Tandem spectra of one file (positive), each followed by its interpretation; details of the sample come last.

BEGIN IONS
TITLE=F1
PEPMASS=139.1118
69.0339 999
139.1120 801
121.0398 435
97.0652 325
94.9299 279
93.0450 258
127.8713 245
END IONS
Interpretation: Likely formula C9H14O ([M+H]+, ion C9H15O+). A better scan would help confirm this. Confidence 0.82. It comes off at 9.3 min. Energy setting: 35.
Ranked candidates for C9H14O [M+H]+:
Isophorone, CC1=CC(=O)CC(C)(C)C1, p=27%
nona-2,8-dien-4-one, C=CCCCC(=O)C=CC, p=8%
2-pentylfuran, CCCCCc1ccco1, p=8%
other, p=57%
Peak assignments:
69.0339 C4H5O+
97.0652 C6H9O+
139.1120 C9H15O+ (precursor)

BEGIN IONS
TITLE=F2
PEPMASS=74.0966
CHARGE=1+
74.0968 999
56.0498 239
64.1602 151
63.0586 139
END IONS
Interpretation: The ion is C4H12N+. A better scan would help confirm this. It comes off at 9.3 min. Energy setting: 35.

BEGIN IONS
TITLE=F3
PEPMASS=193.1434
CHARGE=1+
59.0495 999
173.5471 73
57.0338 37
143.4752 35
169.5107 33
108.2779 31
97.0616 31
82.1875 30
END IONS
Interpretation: The ion is C9H21O4+. Confidence 0.97. It comes off at 9.3 min. Energy setting: 35.
Ranked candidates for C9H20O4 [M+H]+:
2-[2-(2-hydroxypropoxy)propoxy]propan-1-ol, CC(O)COC(C)COC(C)CO, p=30%
3-[3-(3-hydroxypropoxy)propoxy]propan-1-ol, OCCCOCCCOCCCO, p=10%
CC(CO)OCCCOCCCO (in silico), p=3%
other, p=57%
Peak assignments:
59.0495 C3H7O+

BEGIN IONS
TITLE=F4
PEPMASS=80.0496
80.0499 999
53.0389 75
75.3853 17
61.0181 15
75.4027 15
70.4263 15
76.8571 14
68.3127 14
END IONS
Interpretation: The ion is C5H6N+. A better scan would help confirm this. It comes off at 9.3 min. Energy setting: 35.

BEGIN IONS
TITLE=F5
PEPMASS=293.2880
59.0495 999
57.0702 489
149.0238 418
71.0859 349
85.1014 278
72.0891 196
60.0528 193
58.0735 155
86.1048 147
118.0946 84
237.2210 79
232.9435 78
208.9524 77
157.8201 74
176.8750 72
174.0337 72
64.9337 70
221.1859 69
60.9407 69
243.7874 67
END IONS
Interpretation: Likely formula C16H34O3 ([M+NH4]+, ion C16H38NO3+). What was isolated is the M+1 isotope of that ion. Confidence 0.89. It comes off at 9.3 min. Energy setting: 35.

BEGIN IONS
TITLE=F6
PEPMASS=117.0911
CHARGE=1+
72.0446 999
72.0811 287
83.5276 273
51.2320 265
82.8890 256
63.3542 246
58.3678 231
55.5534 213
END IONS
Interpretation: Likely formula C6H12O2 ([M+H]+, ion C6H13O2+). Some main peaks are unassigned, so the spectrum may be mixed. It comes off at 9.3 min. Energy setting: 35.

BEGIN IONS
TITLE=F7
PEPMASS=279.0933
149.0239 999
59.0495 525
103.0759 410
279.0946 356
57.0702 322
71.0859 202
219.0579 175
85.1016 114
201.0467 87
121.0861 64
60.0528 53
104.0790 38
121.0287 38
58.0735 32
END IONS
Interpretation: Ion formula probably C18H16OP+. Some main peaks are unassigned, so the spectrum may be mixed. The spectrum may be mixed. It comes off at 9.3 min. Energy setting: 35.

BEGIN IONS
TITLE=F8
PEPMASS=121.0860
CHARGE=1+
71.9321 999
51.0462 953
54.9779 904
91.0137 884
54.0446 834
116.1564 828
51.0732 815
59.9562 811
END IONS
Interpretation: Likely formula C5H12O3 ([M+H]+, ion C5H13O3+). Some main peaks are unassigned, so the spectrum may be mixed. It comes off at 9.3 min. Energy setting: 35.

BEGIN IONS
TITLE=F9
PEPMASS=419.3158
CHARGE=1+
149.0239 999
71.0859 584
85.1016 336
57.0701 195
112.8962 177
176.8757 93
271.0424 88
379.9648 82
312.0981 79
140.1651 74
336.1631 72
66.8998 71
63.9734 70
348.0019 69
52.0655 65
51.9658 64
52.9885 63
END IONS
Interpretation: Likely formula C26H42O4 ([M+H]+, ion C26H43O4+). A better scan would help confirm this. Confidence 0.93. It comes off at 9.3 min. Energy setting: 35.
Ranked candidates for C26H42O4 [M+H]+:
Diisononyl phthalate, CC(C)CCCCCCOC(=O)c1ccccc1C(=O)OCCCCCCC(C)C, p=30%
Bis(3,5,5-trimethylhexyl) phthalate, CC(CCOC(=O)c1ccccc1C(=O)OCCC(C)CC(C)(C)C)CC(C)(C)C, p=6%
Dinonyl phthalate, CCCCCCCCCOC(=O)c1ccccc1C(=O)OCCCCCCCCC, p=3%
Octyl decyl phthalate, CCCCCCCCCCOC(=O)c1ccccc1C(=O)OCCCCCCCC, p=3%
other, p=58%
Peak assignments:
57.0701 C4H9+
71.0859 C5H11+
85.1016 C6H13+
149.0239 C8H5O3+

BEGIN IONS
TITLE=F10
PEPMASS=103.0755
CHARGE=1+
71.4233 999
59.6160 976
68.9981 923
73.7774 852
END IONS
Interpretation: The ion is C5H11O2+. A better scan would help confirm this. Some main peaks are unassigned, so the spectrum may be mixed. It comes off at 9.3 min. Energy setting: 35.

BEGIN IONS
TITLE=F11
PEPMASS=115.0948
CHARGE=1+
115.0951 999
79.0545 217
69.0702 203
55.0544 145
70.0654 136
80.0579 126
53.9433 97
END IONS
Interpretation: [M+H]+ of C6H11NO; best candidate, uncertain: Caprolactam, OC1=NCCCCC1. What was isolated is the M+1 isotope of that ion. Confidence 0.68. The spectrum may be mixed. It comes off at 9.4 min. Energy setting: 35.

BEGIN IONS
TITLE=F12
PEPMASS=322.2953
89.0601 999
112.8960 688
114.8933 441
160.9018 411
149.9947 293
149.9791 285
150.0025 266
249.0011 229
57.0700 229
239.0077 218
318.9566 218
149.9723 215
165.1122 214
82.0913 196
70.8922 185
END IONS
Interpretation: Unknown. It comes off at 9.4 min. Energy setting: 35.

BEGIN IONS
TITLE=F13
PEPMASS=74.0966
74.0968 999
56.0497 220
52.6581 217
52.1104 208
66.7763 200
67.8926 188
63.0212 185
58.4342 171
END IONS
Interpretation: The ion is C4H12N+. Some main peaks are unassigned, so the spectrum may be mixed. It comes off at 9.4 min. Energy setting: 35.

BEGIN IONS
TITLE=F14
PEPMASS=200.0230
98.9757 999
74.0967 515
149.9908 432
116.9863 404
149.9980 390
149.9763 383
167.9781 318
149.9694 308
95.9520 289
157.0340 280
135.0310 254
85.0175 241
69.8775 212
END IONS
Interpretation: Reads as inorganic or metal-containing ion. A better scan would help confirm this. Confidence 0.78. It comes off at 9.4 min. Energy setting: 35.

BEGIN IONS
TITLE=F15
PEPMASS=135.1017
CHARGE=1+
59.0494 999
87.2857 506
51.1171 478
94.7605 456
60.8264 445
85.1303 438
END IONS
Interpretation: The ion is C6H15O3+. A better scan would help confirm this. Some main peaks are unassigned, so the spectrum may be mixed. It comes off at 9.4 min. Energy setting: 35.

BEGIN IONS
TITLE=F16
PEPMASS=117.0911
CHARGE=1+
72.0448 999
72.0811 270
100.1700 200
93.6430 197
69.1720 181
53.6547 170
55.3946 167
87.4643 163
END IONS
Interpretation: Likely formula C6H12O2 ([M+H]+, ion C6H13O2+). Some main peaks are unassigned, so the spectrum may be mixed. It comes off at 9.4 min. Energy setting: 35.

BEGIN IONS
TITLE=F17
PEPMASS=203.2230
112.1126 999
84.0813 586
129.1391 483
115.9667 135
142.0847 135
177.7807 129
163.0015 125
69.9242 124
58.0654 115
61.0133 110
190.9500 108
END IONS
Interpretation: [M+H]+ of C10H26N4; best candidate, uncertain: Spermine, NCCCNCCCCNCCCN. Some main peaks are unassigned, so the spectrum may be mixed. It comes off at 9.4 min. Energy setting: 35.

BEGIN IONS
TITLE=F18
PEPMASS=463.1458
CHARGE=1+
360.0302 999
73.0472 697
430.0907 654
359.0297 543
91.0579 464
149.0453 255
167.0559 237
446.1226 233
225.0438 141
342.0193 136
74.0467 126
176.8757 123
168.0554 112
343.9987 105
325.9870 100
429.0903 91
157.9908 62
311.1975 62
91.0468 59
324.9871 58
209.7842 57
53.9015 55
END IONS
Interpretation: Reads as siloxane background ion. Confidence 0.95. It comes off at 9.4 min. Energy setting: 35.

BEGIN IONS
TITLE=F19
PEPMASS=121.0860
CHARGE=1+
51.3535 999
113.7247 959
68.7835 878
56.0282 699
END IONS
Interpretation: Ion formula probably C5H13O3+. A better scan would help confirm this. Some main peaks are unassigned, so the spectrum may be mixed. It comes off at 9.4 min. Energy setting: 35.

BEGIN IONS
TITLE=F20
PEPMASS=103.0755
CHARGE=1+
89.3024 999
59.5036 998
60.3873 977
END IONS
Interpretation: The ion is C5H11O2+. A better scan would help confirm this. Some main peaks are unassigned, so the spectrum may be mixed. It comes off at 9.4 min. Energy setting: 35.

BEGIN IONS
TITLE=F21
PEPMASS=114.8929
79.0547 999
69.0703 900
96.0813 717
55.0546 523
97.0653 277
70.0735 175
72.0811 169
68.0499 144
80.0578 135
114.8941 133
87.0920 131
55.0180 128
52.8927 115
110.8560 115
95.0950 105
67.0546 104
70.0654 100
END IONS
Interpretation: Not annotated. The spectrum may be mixed. It comes off at 9.5 min. Energy setting: 35.

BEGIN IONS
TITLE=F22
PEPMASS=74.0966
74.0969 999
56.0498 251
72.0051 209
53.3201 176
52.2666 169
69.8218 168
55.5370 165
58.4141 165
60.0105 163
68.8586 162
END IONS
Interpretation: Ion formula probably C4H12N+. Some main peaks are unassigned, so the spectrum may be mixed. It comes off at 9.5 min. Energy setting: 35.

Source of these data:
Source: Vibrio cholerae
MS platform: Thermo Fusion Orbitrap
Study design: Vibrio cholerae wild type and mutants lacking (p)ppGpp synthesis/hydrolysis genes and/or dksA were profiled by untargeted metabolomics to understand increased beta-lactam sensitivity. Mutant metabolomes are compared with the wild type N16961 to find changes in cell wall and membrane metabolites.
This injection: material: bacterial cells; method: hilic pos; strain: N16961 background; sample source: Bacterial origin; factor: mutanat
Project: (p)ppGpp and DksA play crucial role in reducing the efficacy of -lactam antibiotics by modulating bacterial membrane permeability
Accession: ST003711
